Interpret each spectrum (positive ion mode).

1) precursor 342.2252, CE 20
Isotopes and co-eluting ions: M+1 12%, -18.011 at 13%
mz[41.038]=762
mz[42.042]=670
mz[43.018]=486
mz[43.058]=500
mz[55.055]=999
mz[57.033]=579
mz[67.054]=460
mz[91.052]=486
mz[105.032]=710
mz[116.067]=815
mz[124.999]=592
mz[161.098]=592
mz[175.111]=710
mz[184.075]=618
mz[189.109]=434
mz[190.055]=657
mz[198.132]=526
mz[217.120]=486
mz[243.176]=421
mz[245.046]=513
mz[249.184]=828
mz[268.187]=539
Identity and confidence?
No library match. No confident formula. Fragments with one fitting formula: 67.054 C5H7+, 57.033 C3H5O+, 43.018 C2H3O+, 41.038 C3H5+. Elutes at 695 s.

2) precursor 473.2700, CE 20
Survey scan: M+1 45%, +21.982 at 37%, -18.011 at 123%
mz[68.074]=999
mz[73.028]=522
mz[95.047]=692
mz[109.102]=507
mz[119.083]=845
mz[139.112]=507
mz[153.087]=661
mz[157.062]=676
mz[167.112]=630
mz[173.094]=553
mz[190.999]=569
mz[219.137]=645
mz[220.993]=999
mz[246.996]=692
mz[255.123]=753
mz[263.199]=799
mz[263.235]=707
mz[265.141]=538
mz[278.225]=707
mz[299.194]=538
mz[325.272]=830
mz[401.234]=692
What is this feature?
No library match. No confident formula. Fragments with one fitting formula: 73.028 C3H5O2+. Elutes at 693 s.

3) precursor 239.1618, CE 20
mz[43.017]=173 <C2H3O+>
mz[45.033]=999 <C2H5O+>
mz[55.017]=251 <C3H3O+>
mz[55.055]=229
mz[57.033]=74 <C3H5O+>
mz[65.037]=173 <C5H5+>
mz[67.054]=108 <C5H7+>
mz[81.033]=272 <C5H5O+>
mz[144.086]=229
mz[181.083]=182
mz[196.087]=160
mz[208.989]=87
Which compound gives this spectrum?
Best ion formula, uncertain: C14H23O3+. (p = 0.69) The spectrum may be mixed. Elutes at 695 s.

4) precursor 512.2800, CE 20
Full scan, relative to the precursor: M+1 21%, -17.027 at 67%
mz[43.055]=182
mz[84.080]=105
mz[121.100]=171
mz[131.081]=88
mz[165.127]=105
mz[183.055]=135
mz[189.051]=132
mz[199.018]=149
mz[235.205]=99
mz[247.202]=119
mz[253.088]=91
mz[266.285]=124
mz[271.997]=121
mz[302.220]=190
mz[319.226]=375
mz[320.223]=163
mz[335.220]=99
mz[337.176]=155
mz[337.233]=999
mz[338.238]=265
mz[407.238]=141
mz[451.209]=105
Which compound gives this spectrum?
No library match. No confident formula. Fragments with one fitting formula: 131.081 C5H11N2O2+, 121.100 C9H13+, 84.080 C5H10N+. Elutes at 689 s.

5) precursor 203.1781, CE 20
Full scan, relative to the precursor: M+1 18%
mz[41.038]=812 <C3H5+>
mz[43.018]=431
mz[51.022]=345 <C4H3+>
mz[53.038]=999 <C4H5+>
mz[67.053]=352 <C5H7+>
mz[69.070]=489 <C5H9+>
mz[79.054]=273 <C6H7+>
mz[81.066]=439
mz[105.067]=244
mz[106.073]=223
mz[107.084]=352 <C8H11+ loss of C7H12>
mz[119.084]=251 <C9H11+ loss of C6H12>
mz[121.097]=208
mz[128.061]=323
mz[133.099]=582 <C10H13+ loss of C5H10>
mz[135.117]=223 <C10H15+ loss of C5H8>
mz[142.925]=129
mz[148.126]=244
mz[160.120]=338
mz[161.126]=201
mz[173.133]=316
mz[203.178]=194 <C15H23+ precursor>
Best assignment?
Best ion formula, uncertain: C15H23+. (p = 0.63). Elutes at 697 s.

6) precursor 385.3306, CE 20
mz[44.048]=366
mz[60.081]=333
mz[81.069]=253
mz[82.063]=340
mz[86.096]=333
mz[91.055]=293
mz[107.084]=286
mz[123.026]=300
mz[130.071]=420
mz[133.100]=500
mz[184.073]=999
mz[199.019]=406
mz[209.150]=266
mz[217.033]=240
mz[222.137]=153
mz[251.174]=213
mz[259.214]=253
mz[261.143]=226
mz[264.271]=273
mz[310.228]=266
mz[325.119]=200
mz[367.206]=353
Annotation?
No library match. No confident formula. Fragments with one fitting formula: 133.100 C10H13+, 86.096 C5H12N+, 81.069 C6H9+. The spectrum may be mixed. Elutes at 696 s.

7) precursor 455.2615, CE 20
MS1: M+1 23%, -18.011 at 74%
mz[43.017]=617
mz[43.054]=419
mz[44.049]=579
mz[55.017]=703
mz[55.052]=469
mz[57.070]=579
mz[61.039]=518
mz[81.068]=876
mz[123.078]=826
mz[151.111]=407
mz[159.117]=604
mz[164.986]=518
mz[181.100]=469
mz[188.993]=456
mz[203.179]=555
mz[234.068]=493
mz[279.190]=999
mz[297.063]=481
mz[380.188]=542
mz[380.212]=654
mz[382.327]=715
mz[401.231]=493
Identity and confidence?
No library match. No confident formula. Losses from the precursor: 3 H2O to 401.231. Fragments with one fitting formula: 57.070 C4H9+, 55.017 C3H3O+, 44.049 C2H6N+, 43.054 C3H7+, 43.017 C2H3O+. Elutes at 693 s.

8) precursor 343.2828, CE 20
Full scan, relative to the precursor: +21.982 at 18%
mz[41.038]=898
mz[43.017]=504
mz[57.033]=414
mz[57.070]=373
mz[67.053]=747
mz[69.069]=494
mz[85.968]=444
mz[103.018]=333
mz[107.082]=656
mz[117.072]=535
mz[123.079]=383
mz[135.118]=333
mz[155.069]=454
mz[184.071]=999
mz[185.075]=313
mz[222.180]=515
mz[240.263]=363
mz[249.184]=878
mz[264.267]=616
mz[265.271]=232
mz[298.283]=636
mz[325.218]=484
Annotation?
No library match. No confident formula. Fragments with one fitting formula: 69.069 C5H9+, 57.070 C4H9+, 57.033 C3H5O+, 43.017 C2H3O+, 41.038 C3H5+. Elutes at 694 s.

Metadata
Organism or sample type: Homo sapiens
Mass spectrometer: Bruker TIMS tof MS
Sample: material: urine; extract: FASP residue (concentrate); chromatography: Reversed phase; Bruker Intensity Solo 1.8 C18-2 (2.1 × 100 mm 1.8 μm 90 Å)
Title: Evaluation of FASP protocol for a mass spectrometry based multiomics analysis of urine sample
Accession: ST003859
